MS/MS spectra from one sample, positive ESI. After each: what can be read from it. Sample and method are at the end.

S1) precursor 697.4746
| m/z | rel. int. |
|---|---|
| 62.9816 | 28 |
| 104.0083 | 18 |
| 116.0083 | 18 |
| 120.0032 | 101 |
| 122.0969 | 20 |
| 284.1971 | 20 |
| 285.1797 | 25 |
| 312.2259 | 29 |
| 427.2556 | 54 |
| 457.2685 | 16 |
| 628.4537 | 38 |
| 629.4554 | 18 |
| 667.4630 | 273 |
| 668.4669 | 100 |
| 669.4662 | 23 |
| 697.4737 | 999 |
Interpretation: Losses from the precursor: CH2O to 667.4630. Fragments with one fitting formula: 122.0969 C8H12N+. RT = 22.9 min

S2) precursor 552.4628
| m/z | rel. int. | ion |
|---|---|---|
| 67.0545 | 61 | C5H7+ |
| 69.0703 | 98 | C5H9+ |
| 76.0393 | 602 | C2H6NO2+ |
| 79.0542 | 97 | C6H7+ |
| 81.0699 | 113 | C6H9+ |
| 83.0857 | 81 | C6H11+ |
| 93.0699 | 99 | C7H9+ |
| 95.0858 | 80 | C7H11+ |
| 97.1016 | 69 | C7H13+ |
| 107.0854 | 70 | C8H11+ |
| 121.1014 | 98 | C9H13+ |
| 135.1173 | 58 | C10H15+ |
| 149.1335 | 53 | C11H17+ |
| 219.2109 | 196 | C16H27+ |
| 237.2220 | 448 | C16H29O+ |
| 238.2253 | 106 |  |
| 312.2539 | 999 | C18H34NO3+ |
| 313.2573 | 264 |  |
| 330.2643 | 177 | C18H36NO4+ |
Interpretation: Tentatively CC(C)CCCCCCCC=CCCC(=O)OC(CCCCCCCCCCC(C)C)CC(=O)NCC(=O)O or a related isomer (C33H61NO5, [M+H]+). Likely class: Carboxylic acids and derivatives. Estimated probability 0.51. RT = 22.7 min.
Ranked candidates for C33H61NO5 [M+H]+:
- 0.18 CC(C)CCCCCCCC=CCCC(=O)OC(CCCCCCCCCCC(C)C)CC(=O)NCC(=O)O
- 0.09 2-[8-[(Z)-pentadec-9-enoyl]oxyhexadecanoylamino]acetic acid, CCCCCC=CCCCCCCCC(=O)OC(CCCCCCCC)CCCCCCC(=O)NCC(=O)O
- 0.73 none of these

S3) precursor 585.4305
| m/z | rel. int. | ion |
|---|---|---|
| 81.0701 | 157 | C6H9+ |
| 91.0545 | 276 | C7H7+ |
| 93.0701 | 385 | C7H9+ |
| 95.0855 | 234 | C7H11+ |
| 105.0702 | 490 | C8H9+ |
| 107.0860 | 236 | C8H11+ |
| 109.1016 | 140 | C8H13+ |
| 119.0862 | 602 | C9H11+ |
| 121.1015 | 354 | C9H13+ |
| 131.0855 | 203 | C10H11+ |
| 133.1017 | 385 | C10H13+ |
| 135.1174 | 258 | C10H15+ |
| 142.0782 | 168 |  |
| 143.0861 | 229 | C11H11+ |
| 145.1014 | 398 | C11H13+ |
| 157.1011 | 289 | C12H13+ |
| 159.1174 | 279 | C12H15+ |
| 167.1067 | 451 | C10H15O2+ |
| 171.1168 | 249 | C13H15+ |
| 173.1331 | 216 | C13H17+ |
| 175.1486 | 376 | C13H19+ |
| 185.1328 | 205 | C14H17+ |
| 187.1481 | 130 | C14H19+ |
| 197.1332 | 248 | C15H17+ |
| 201.1646 | 204 | C15H21+ |
| 211.1489 | 177 | C16H19+ |
| 583.3741 | 999 |  |
| 583.8759 | 830 |  |
Interpretation: Ion C40H57O3+, likely [M+H]+ of C40H56O3; structure open. Likely class: Prenol lipids. Estimated probability 0.95. RT = 21.5 min.
Ranked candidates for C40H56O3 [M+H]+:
- 0.23 Antheraxanthin, CC(C=CC=C(C)C=CC1=C(C)CC(O)CC1(C)C)=CC=CC=C(C)C=CC=C(C)C=CC12OC1(C)CC(O)CC2(C)C
- 0.07 Flavoxanthin, CC(C=CC=C(C)C=CC1C(C)=CC(O)CC1(C)C)=CC=CC=C(C)C=CC=C(C)C1C=C2C(C)(C)CC(O)CC2(C)O1
- 0.04 CC(C#CC1=C(C)CC(O)CC1(C)C)=CC=CC(C)=CC=CC=C(C)C=CC=C(C)C=CC1C(C)(C)CC(O)CC1(C)O
- 0.66 none of these

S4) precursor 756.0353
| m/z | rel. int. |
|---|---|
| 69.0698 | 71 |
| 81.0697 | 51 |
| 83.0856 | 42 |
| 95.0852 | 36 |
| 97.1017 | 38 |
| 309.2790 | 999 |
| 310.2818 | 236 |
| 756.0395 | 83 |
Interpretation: Fragments with one fitting formula: 81.0697 C6H9+, 69.0698 C5H9+. RT = 26.9 min

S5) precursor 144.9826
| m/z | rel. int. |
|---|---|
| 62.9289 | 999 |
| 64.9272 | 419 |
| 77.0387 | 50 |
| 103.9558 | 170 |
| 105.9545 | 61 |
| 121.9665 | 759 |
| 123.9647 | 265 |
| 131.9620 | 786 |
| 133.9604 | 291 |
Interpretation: Reads as inorganic or metal-containing ion. Estimated probability 0.80. RT = 25.2 min

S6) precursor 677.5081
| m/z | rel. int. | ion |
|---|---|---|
| 70.0661 | 19 | C4H8N+ |
| 115.0876 | 16 | C5H11N2O+ |
| 435.2818 | 25 | C22H40N2NaO5+ |
| 590.4760 | 17 |  |
| 607.4109 | 42 |  |
| 607.9131 | 28 |  |
| 612.4590 | 166 |  |
| 613.4608 | 25 |  |
| 675.4916 | 20 |  |
| 677.5091 | 999 | C37H70N2NaO7+ (precursor) |
Interpretation: Best ion formula, uncertain: C37H70N2NaO7+. Estimated probability 0.63. RT = 23.6 min.
Ranked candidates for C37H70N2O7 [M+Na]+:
- 0.12 CC(C)CCCCCCCCCCCC(=O)OC(CCCCCCCCCCCC(C)C)CC(=O)NCC(=O)NC(CO)C(=O)O
- 0.88 none of these

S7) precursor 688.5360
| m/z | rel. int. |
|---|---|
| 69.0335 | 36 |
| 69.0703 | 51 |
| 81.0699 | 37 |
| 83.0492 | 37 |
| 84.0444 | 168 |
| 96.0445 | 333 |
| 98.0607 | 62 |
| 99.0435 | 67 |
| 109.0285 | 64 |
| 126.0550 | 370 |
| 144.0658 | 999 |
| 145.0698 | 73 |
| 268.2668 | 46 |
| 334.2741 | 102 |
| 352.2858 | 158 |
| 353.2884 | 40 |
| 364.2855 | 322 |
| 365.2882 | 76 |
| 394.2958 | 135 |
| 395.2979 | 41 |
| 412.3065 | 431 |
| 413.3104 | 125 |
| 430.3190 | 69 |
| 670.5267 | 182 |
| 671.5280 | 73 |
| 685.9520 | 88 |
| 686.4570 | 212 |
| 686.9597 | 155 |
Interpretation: Candidate ion formulas, none certain: C38H74NO9+ (83% of fragment height). The first would be C38H73NO9 as [M+H]+. If C38H74NO9+: main product ions: 670.5267 C38H72NO8+, 430.3190 C23H44NO6+, 412.3065 C23H42NO5+, 364.2855 C22H38NO3+, 352.2858 C21H38NO3+, 334.2741 C21H36NO2+, 144.0658 C6H10NO3+, 126.0550 C6H8NO2+, 109.0285 C6H5O2+, 99.0435 C5H7O2+, 98.0607 C5H8NO+, 96.0445 C5H6NO+, 84.0444 C4H6NO+, 69.0703 C5H9+. Losses from the precursor: H2O to 670.5267. RT = 21.9 min

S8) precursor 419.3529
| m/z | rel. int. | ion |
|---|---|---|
| 91.0543 | 31 |  |
| 121.0651 | 49 | C8H9O+ |
| 138.0678 | 142 |  |
| 151.0755 | 51 | C9H11O2+ |
| 153.0914 | 185 | C9H13O2+ |
| 177.0914 | 34 |  |
| 181.0863 | 999 | C10H13O3+ |
| 182.0898 | 96 |  |
| 419.3537 | 43 | C27H47O3+ (precursor) |
Interpretation: Best ion formula, uncertain: C27H47O3+. Estimated probability 0.59. RT = 23.2 min

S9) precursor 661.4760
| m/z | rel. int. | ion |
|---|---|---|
| 421.2669 | 29 |  |
| 574.4413 | 25 | C33H61NNaO5+ (loss of C3H5NO2) |
| 661.4762 | 999 | C36H66N2NaO7+ (precursor) |
Interpretation: Best ion formula, uncertain: C36H66N2NaO7+. Likely class: Carboxylic acids and derivatives. Estimated probability 0.68. RT = 22.2 min.
Ranked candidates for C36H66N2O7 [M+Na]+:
- 0.35 CC(C)CCCCCCCC=CCCC(=O)OC(CCCCCCCCCCC(C)C)CC(=O)NCC(=O)NC(CO)C(=O)O
- 0.65 none of these

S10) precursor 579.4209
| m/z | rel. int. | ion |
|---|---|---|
| 67.0540 | 130 | C5H7+ |
| 69.0698 | 198 | C5H9+ |
| 79.0541 | 121 | C6H7+ |
| 81.0699 | 999 | C6H9+ |
| 82.0735 | 58 |  |
| 93.0702 | 160 | C7H9+ |
| 95.0856 | 378 | C7H11+ |
| 105.0702 | 77 | C8H9+ |
| 107.0856 | 162 | C8H11+ |
| 109.1015 | 190 | C8H13+ |
| 119.0859 | 97 | C9H11+ |
| 121.1016 | 195 | C9H13+ |
| 123.1168 | 126 | C9H15+ |
| 133.1014 | 73 | C10H13+ |
| 135.1166 | 116 | C10H15+ |
| 137.1328 | 165 | C10H17+ |
| 149.1331 | 90 | C11H17+ |
| 161.1330 | 52 | C12H17+ |
| 175.1481 | 59 | C13H19+ |
| 183.0809 | 78 | C13H11O+ |
| 187.0759 | 220 | C12H11O2+ |
| 225.0915 | 653 | C15H13O2+ |
| 226.0947 | 116 |  |
| 227.1072 | 132 | C15H15O2+ |
| 239.1068 | 178 | C16H15O2+ |
| 251.1074 | 324 | C17H15O2+ |
| 252.1102 | 52 |  |
| 265.1235 | 67 | C18H17O2+ |
Interpretation: Best ion formula, uncertain: C41H55O2+. Estimated probability 0.74. RT = 23.0 min

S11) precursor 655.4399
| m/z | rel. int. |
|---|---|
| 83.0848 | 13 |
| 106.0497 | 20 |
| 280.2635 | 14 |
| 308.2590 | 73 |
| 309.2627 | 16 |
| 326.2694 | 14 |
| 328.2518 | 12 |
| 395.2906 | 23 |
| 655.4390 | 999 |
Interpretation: Fragments with one fitting formula: 106.0497 C3H8NO3+, 83.0848 C6H11+. RT = 22.7 min

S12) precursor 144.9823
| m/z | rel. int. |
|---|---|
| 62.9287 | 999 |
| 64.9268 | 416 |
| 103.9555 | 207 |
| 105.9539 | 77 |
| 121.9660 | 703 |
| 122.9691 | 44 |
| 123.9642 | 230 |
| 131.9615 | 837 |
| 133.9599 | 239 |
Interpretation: Reads as inorganic or metal-containing ion. Estimated probability 0.80. RT = 27.1 min

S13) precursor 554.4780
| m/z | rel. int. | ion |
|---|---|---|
| 67.0539 | 63 | C5H7+ |
| 69.0700 | 93 | C5H9+ |
| 76.0392 | 510 | C2H6NO2+ |
| 79.0540 | 59 | C6H7+ |
| 81.0699 | 75 | C6H9+ |
| 83.0852 | 110 | C6H11+ |
| 93.0704 | 81 | C7H9+ |
| 95.0855 | 79 | C7H11+ |
| 97.1015 | 92 | C7H13+ |
| 107.0856 | 38 |  |
| 109.1011 | 36 |  |
| 121.1012 | 74 | C9H13+ |
| 135.1178 | 83 | C10H15+ |
| 219.2105 | 110 | C16H27+ |
| 237.2216 | 424 | C16H29O+ |
| 238.2252 | 67 |  |
| 266.2492 | 48 | C17H32NO+ |
| 284.2605 | 37 |  |
| 312.2540 | 999 | C18H34NO3+ |
| 313.2574 | 198 |  |
| 330.2651 | 283 | C18H36NO4+ |
| 331.2667 | 39 |  |
Interpretation: Tentatively CC(C)CCCCCCCCCCCC(=O)OC(CCCCCCCCCCC(C)C)CC(=O)NCC(=O)O or a related isomer (C33H63NO5, [M+H]+). Likely class: Carboxylic acids and derivatives. Estimated probability 0.52. RT = 23.2 min.
Ranked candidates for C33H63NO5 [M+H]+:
- 0.17 Topostin B-553, CCCCCCCCCCCCCC(CC(=O)NCC(=O)O)OC(=O)CCCCCCCCCCCC(C)C
- 0.14 CC(C)CCCCCCCCCCCC(=O)OC(CCCCCCCCCCC(C)C)CC(=O)NCC(=O)O
- 0.69 none of these

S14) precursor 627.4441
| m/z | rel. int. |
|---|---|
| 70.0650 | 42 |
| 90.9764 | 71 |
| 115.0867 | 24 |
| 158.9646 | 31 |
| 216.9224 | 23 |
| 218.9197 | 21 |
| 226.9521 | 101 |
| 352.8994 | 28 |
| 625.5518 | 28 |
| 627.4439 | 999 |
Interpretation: Fragments with one fitting formula: 115.0867 C5H11N2O+, 70.0650 C4H8N+. Often a marker: 70.0650 (proline immonium); isomers are possible. RT = 27.4 min

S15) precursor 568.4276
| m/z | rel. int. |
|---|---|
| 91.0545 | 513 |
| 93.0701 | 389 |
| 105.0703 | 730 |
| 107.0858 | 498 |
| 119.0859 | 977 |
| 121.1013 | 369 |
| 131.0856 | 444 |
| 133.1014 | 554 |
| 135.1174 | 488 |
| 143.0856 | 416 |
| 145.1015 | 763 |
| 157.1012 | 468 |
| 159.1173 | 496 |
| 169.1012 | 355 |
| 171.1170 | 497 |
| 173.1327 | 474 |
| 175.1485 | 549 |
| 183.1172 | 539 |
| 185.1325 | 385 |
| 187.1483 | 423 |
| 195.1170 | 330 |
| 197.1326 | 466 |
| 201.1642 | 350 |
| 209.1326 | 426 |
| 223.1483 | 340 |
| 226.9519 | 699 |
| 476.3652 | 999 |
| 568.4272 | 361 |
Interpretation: Fragments with one fitting formula: 173.1327 C13H17+, 171.1170 C13H15+, 169.1012 C13H13+, 159.1173 C12H15+, 157.1012 C12H13+, 145.1015 C11H13+, 143.0856 C11H11+, 135.1174 C10H15+, 133.1014 C10H13+, 131.0856 C10H11+, 121.1013 C9H13+, 119.0859 C9H11+, 107.0858 C8H11+, 105.0703 C8H9+, 93.0701 C7H9+, 91.0545 C7H7+. Often a marker: 91.0545 (benzyl or tropylium); isomers are possible. RT = 21.5 min

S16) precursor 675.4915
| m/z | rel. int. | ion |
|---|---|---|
| 124.0870 | 11 |  |
| 435.2835 | 26 |  |
| 436.2875 | 5 |  |
| 588.4606 | 24 |  |
| 589.4623 | 8 |  |
| 657.4815 | 17 | C37H66N2NaO6+ (loss of H2O) |
| 675.4923 | 999 | C37H68N2NaO7+ (precursor) |
Interpretation: Tentatively CC(C)CCCCCCCC=CCCC(=O)OC(CCCCCCCCCCCC(C)C)CC(=O)NCC(=O)NC(CO)C(=O)O or a related isomer (C37H68N2O7, [M+Na]+). Likely class: Carboxylic acids and derivatives. Estimated probability 0.52. RT = 22.7 min.
Ranked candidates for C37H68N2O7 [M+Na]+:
- 0.38 CC(C)CCCCCCCC=CCCC(=O)OC(CCCCCCCCCCCC(C)C)CC(=O)NCC(=O)NC(CO)C(=O)O
- 0.13 CCCCCC=CCCCCCCCC(=O)OC(CCCCCCCC)CCCCCCCC(=O)NCC(=O)NC(CO)C(=O)O
- 0.03 CCCCCC=CCCCCCCCC(=O)OC(CCCCCCC)CCCCCCCCC(=O)NCC(=O)NC(CO)C(=O)O (in silico)
- 0.46 none of these

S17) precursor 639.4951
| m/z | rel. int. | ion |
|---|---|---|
| 60.0438 | 82 | C2H6NO+ |
| 69.0698 | 72 | C5H9+ |
| 81.0694 | 71 | C6H9+ |
| 83.0849 | 80 | C6H11+ |
| 93.0701 | 61 | C7H9+ |
| 97.1006 | 68 | C7H13+ |
| 106.0503 | 411 | C3H8NO3+ |
| 116.0346 | 122 | C4H6NO3+ |
| 121.1007 | 51 | C9H13+ |
| 135.1163 | 57 | C10H15+ |
| 145.0611 | 263 | C5H9N2O3+ |
| 237.2217 | 687 | C16H29O+ |
| 238.2250 | 121 |  |
| 266.2484 | 257 | C17H32NO+ |
| 267.2514 | 47 |  |
| 294.2439 | 999 | C18H32NO2+ |
| 295.2472 | 188 |  |
| 312.2540 | 254 | C18H34NO3+ |
| 328.2474 | 91 | C18H34NO4+ |
| 381.2759 | 344 | C21H37N2O4+ |
| 382.2794 | 99 |  |
| 399.2858 | 223 | C21H39N2O5+ |
| 400.2886 | 83 |  |
| 621.4828 | 66 | C36H65N2O6+ (loss of H2O) |
| 637.4181 | 169 |  |
Interpretation: Ion C36H67N2O7+, likely [M+H]+ of C36H66N2O7; structure open. Likely class: Carboxylic acids and derivatives. Estimated probability 0.95. RT = 22.4 min.
Ranked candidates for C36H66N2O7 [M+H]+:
- 0.27 CC(C)CCCCCCCC=CCCC(=O)OC(CCCCCCCCCCC(C)C)CC(=O)NCC(=O)NC(CO)C(=O)O
- 0.15 CCCCCC=CCCCCCCCC(=O)OC(CCCCCCCC)CCCCCCC(=O)NCC(=O)NC(CO)C(=O)O
- 0.04 CCCCCC=CCCCCCCCC(=O)OC(CCCCCCC)CCCCCCCC(=O)NCC(=O)NC(CO)C(=O)O (in silico)
- 0.54 none of these

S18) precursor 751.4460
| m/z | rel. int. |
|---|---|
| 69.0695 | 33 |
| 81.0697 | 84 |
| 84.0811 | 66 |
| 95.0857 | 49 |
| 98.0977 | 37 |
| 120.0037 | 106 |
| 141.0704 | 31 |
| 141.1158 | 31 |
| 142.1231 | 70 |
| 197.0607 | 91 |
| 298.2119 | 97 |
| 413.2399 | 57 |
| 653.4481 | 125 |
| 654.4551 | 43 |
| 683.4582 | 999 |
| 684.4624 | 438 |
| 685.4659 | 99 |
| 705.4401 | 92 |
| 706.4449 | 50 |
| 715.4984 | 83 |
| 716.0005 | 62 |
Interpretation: Fragments with one fitting formula: 84.0811 C5H10N+, 81.0697 C6H9+. RT = 22.4 min

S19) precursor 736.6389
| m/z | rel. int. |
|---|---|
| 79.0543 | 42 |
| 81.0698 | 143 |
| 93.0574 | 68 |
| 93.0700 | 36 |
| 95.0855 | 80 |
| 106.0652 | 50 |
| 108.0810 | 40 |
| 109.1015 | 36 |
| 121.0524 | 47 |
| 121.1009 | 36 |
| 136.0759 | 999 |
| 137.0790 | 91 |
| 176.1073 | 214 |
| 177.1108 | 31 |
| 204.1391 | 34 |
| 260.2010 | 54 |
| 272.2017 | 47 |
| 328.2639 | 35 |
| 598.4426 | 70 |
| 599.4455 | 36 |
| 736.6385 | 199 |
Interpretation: Fragments with one fitting formula: 95.0855 C7H11+, 81.0698 C6H9+. RT = 23.4 min

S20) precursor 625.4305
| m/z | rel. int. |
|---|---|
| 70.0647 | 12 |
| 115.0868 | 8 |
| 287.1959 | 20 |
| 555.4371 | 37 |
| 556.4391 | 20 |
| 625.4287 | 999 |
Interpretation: Fragments with one fitting formula: 115.0868 C5H11N2O+, 70.0647 C4H8N+. Often a marker: 70.0647 (proline immonium); isomers are possible. RT = 24.7 min

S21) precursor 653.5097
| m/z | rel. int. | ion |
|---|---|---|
| 60.0446 | 67 | C2H6NO+ |
| 69.0700 | 88 | C5H9+ |
| 81.0696 | 53 | C6H9+ |
| 83.0854 | 102 | C6H11+ |
| 88.0394 | 92 | C3H6NO2+ |
| 93.0700 | 71 | C7H9+ |
| 95.0856 | 75 | C7H11+ |
| 97.1011 | 83 | C7H13+ |
| 106.0500 | 388 | C3H8NO3+ |
| 109.1011 | 54 | C8H13+ |
| 116.0340 | 158 | C4H6NO3+ |
| 121.1014 | 49 | C9H13+ |
| 135.1177 | 54 | C10H15+ |
| 145.0611 | 292 | C5H9N2O3+ |
| 233.2274 | 82 | C17H29+ |
| 251.2372 | 220 | C17H31O+ |
| 252.2408 | 48 |  |
| 280.2639 | 297 | C18H34NO+ |
| 281.2667 | 71 |  |
| 308.2589 | 999 | C19H34NO2+ |
| 309.2625 | 211 |  |
| 326.2692 | 245 | C19H36NO3+ |
| 328.2495 | 115 | C18H34NO4+ |
| 395.2913 | 366 | C22H39N2O4+ |
| 396.2944 | 99 |  |
| 413.3010 | 209 | C22H41N2O5+ |
| 414.3052 | 74 |  |
| 635.4982 | 66 | C37H67N2O6+ (loss of H2O) |
Interpretation: Ion C37H69N2O7+, likely [M+H]+ of C37H68N2O7; structure open. Likely class: Carboxylic acids and derivatives. Estimated probability 0.98. RT = 22.7 min.
Ranked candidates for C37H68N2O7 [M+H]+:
- 0.19 CC(C)CCCCCCCC=CCCC(=O)OC(CCCCCCCCCCCC(C)C)CC(=O)NCC(=O)NC(CO)C(=O)O
- 0.14 CCCCCC=CCCCCCCCC(=O)OC(CCCCCCCC)CCCCCCCC(=O)NCC(=O)NC(CO)C(=O)O
- 0.03 CCC(C)CCCCCCCCCCC(CC(=O)NCC(=O)NC(CO)C(=O)O)OC(=O)CCC=CCCCCCCCC(C)C (in silico)
- 0.64 none of these

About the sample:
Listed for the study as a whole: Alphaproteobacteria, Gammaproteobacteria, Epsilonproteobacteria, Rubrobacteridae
Acquired on: maXis
Extract: acetone extract of biomass
Method: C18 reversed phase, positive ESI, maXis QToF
Material: bacterial cells
Study: A metabolomics toolbox to assess and compare the metabolic potential of unexplored recalcitrant bacteria
